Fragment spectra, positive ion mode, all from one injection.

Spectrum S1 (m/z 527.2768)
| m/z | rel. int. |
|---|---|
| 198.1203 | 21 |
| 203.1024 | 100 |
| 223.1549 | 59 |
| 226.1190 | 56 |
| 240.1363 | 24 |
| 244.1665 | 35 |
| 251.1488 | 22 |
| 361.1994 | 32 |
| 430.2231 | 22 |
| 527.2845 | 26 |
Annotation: Unknown. Retention 197 s.

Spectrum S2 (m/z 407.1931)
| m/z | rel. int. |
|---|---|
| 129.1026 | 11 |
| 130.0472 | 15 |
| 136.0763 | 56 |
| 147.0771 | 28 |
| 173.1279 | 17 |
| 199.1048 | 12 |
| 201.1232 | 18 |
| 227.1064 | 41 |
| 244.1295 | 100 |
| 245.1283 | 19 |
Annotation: By mass alone: 173.1279 C8H17N2O2+. Retention 144 s.

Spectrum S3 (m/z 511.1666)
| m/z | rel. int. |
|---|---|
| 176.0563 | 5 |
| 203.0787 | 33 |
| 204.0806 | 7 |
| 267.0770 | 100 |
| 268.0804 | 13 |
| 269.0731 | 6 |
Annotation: Best ion formula, uncertain: C20H32N4NaO6S2+. (p = 0.88). Retention 174 s.
Fragment ions: 203.0787 = C9H12N2NaO2+; 176.0563 = C7H14NS2+

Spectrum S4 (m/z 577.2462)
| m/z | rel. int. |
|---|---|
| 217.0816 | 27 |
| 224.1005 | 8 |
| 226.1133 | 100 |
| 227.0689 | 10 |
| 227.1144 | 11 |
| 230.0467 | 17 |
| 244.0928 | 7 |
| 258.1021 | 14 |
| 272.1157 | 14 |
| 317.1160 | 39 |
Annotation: C22H37N6O12+; most likely C22H36N6O12 as [M+H]+. No structure assigned. This scan alone may not settle the call. (p = 0.86). Retention 99 s.
Fragment ions: 227.0689 = C14H11O3+; 226.1133 = C5H16N5O5+

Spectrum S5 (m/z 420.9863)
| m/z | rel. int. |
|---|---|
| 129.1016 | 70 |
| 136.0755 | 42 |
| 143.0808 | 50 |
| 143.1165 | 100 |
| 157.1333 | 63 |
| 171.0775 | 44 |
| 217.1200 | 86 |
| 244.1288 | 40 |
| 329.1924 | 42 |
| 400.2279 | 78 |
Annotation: By mass alone: 157.1333 C8H17N2O+, 143.0808 C6H11N2O2+, 136.0755 C8H10NO+, 129.1016 C6H13N2O+. Commonly read as 136.0755 (tyrosine immonium), though other structures fit. Retention 221 s.

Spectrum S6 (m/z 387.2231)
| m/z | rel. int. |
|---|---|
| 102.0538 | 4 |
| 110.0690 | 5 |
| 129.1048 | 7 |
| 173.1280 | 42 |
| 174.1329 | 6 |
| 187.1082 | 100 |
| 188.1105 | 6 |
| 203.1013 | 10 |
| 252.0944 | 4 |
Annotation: Composition C17H31N4O6+; not identified further. This scan alone may not settle the call. Retention 124 s.

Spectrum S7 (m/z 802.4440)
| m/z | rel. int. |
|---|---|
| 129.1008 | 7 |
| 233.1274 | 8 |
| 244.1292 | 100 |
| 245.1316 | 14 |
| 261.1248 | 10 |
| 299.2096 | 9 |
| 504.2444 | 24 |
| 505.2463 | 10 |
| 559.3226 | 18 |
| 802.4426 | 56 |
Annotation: Tentatively CC(NC(=O)C(N)CCCCN)C(=O)NC(C(=O)N1CCCC1C(=O)NC(Cc1ccc(O)cc1)C(=O)N1CCCC1C(=O)NC(CCC(N)=O)C(=O)O)C(C)C or a related isomer (C38H59N9O10, [M+H]+). (p = 0.50). Retention 225 s.
Fragment ions: 802.4426 = C38H60N9O10+ precursor; 299.2096 = C19H27N2O+; 233.1274 = C13H17N2O2+; 129.1008 = C6H13N2O+
Structure candidates for C38H59N9O10 [M+H]+, most likely first: CC(NC(=O)C(N)CCCCN)C(=O)NC(C(=O)N1CCCC1C(=O)NC(Cc1ccc(O)cc1)C(=O)N1CCCC1C(=O)NC(CCC(N)=O)C(=O)O)C(C)C (0.50); CC(N)C(=O)NC(CCCCN)C(=O)NC(C(=O)N1CCCC1C(=O)NC(Cc1ccc(O)cc1)C(=O)N1CCCC1C(=O)NC(CCC(N)=O)C(=O)O)C(C)C (in silico) (0.04); not listed (0.46)

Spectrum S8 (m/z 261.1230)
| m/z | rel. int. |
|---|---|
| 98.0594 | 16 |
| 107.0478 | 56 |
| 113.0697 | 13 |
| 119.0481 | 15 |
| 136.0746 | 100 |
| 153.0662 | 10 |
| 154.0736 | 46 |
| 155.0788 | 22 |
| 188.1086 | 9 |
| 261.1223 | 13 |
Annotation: Tentatively cyclo(tyrosyl-prolyl), O=C1NC(Cc2ccc(O)cc2)C(=O)N2CCCC12 or a related isomer (C14H16N2O3, [M+H]+). This scan alone may not settle the call. (p = 0.53). Retention 263 s.
Fragment ions: 261.1223 = C14H17N2O3+ precursor; 154.0736 = C7H10N2O2+•; 136.0746 = C8H10NO+; 119.0481 = C8H7O+; 113.0697 = C5H9N2O+; 107.0478 = C7H7O+; 98.0594 = C5H8NO+
Structure candidates for C14H16N2O3 [M+H]+, most likely first: cyclo(tyrosyl-prolyl), O=C1NC(Cc2ccc(O)cc2)C(=O)N2CCCC12 (0.53); not listed (0.47)

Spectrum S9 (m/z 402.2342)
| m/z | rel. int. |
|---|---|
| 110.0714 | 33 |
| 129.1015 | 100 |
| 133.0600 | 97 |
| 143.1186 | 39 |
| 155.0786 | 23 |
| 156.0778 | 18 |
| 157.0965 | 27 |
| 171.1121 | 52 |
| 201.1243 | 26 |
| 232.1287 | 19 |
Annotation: Best ion formula, uncertain: C17H32N5O6+. (p = 0.79). Retention 219 s.
Fragment ions: 232.1287 = C9H18N3O4+; 201.1243 = C12H15N3+•; 171.1121 = C8H15N2O2+; 157.0965 = C7H13N2O2+; 155.0786 = C5H9N5O+•; 133.0600 = C4H9N2O3+; 129.1015 = C6H13N2O+; 110.0714 = C5H8N3+

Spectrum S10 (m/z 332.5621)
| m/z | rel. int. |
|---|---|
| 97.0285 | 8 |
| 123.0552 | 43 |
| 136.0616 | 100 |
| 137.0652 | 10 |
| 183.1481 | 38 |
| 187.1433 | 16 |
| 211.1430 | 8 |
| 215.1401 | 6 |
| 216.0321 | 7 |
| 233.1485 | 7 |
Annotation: By mass alone: 123.0552 C6H7N2O+, 97.0285 C5H5O2+. Retention 138 s.

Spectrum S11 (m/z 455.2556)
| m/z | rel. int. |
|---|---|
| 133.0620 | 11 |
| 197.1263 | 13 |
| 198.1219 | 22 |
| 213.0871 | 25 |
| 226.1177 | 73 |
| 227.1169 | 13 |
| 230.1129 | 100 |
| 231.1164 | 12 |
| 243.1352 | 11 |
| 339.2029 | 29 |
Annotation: Unknown. Retention 270 s.

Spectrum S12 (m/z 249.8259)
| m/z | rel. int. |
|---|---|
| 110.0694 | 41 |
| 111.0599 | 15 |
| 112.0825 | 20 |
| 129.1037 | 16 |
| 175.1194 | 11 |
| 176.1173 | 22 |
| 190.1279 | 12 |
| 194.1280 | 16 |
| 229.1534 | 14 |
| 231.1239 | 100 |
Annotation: Not annotated. Retention 80 s.

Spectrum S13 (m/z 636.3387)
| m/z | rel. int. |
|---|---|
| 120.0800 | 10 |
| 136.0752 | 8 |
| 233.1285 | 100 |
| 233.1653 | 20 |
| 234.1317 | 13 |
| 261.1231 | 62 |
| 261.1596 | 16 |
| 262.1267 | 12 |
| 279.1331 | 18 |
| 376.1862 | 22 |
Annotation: C34H46N5O7+; most likely C34H45N5O7 as [M+H]+. No structure assigned. Retention 285 s.

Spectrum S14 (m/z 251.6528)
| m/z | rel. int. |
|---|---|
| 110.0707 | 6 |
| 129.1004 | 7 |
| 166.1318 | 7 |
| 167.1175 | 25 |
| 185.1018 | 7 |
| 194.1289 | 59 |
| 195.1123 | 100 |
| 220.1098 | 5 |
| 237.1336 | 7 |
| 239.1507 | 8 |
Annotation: No annotation. Retention 94 s.

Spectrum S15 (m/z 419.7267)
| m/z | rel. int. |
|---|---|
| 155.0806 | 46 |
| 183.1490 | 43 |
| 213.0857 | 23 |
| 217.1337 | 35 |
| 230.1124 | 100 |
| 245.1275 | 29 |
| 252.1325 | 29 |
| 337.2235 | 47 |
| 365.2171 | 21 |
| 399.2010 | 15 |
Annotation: By mass alone: 155.0806 C7H11N2O2+. Retention 274 s.

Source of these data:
Sample origin: Cutibacterium acnes
Mass spectrometer: maXis
This injection: treatment: monoculture; time: day 10; strain: KPA171202; extract: methanol-water (4:1); material: culture supernatant; medium: BHI broth, anaerobic
Dataset: C.acnes and S.aureus BHI coculture
Repository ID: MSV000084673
